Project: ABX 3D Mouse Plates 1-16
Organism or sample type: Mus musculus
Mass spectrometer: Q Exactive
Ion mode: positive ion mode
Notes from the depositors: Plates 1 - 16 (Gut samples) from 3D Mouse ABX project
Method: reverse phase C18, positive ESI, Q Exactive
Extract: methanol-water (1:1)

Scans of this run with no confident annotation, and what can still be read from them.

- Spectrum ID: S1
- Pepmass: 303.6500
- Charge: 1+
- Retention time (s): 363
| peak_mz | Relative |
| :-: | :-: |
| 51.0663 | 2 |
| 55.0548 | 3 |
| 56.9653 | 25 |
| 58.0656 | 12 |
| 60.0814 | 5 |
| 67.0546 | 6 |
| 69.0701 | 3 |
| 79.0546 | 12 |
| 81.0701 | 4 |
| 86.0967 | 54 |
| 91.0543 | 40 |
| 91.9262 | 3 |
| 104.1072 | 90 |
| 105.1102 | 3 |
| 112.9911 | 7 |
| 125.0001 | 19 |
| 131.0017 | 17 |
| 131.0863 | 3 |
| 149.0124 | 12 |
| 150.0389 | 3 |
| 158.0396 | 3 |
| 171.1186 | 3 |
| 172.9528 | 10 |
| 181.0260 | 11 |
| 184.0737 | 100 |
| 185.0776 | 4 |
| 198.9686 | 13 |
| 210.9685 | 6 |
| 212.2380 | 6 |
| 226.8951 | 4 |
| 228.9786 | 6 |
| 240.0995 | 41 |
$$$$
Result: By mass alone: 91.0543 C7H7+, 86.0967 C5H12N+, 79.0546 C6H7+, 67.0546 C5H7+, 58.0656 C3H8N+. Possible markers: 91.0543 (benzyl or tropylium). No formula scored well. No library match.

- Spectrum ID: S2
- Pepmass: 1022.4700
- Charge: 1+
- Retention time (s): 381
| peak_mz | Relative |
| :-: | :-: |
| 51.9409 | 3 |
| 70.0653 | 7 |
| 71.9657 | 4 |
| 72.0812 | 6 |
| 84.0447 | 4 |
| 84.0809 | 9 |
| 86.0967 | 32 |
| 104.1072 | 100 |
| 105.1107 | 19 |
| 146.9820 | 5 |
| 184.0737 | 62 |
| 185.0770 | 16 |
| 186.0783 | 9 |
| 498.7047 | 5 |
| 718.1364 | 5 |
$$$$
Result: By mass alone: 104.1072 C5H14NO+, 86.0967 C5H12N+, 84.0809 C5H10N+, 72.0812 C4H10N+, 70.0653 C4H8N+. Possible markers: 104.1072 (choline). No formula scored well. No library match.

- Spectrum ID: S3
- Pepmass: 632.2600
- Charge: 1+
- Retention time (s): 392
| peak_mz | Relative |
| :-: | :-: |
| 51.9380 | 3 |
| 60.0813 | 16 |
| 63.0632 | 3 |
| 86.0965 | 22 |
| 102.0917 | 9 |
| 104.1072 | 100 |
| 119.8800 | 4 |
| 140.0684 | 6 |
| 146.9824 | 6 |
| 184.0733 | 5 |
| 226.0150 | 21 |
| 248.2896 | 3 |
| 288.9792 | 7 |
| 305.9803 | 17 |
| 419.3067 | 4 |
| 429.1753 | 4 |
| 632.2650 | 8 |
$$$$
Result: By mass alone: 104.1072 C5H14NO+, 102.0917 C5H12NO+, 86.0965 C5H12N+, 60.0813 C3H10N+. Possible markers: 104.1072 (choline). No formula scored well. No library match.

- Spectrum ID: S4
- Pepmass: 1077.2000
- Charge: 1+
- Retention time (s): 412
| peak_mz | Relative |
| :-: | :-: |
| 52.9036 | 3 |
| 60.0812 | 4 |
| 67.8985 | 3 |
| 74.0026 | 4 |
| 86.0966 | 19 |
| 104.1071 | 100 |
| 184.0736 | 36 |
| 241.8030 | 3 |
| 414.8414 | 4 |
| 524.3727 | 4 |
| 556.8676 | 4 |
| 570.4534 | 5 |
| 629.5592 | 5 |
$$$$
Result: By mass alone: 104.1071 C5H14NO+, 86.0966 C5H12N+. Possible markers: 104.1071 (choline). No formula scored well. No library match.

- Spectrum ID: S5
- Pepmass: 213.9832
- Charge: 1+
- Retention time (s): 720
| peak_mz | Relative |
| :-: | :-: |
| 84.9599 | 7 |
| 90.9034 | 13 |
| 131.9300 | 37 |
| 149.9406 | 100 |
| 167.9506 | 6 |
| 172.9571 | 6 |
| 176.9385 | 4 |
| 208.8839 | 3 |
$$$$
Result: Likely inorganic or metal-containing ion. Estimated probability 0.80.
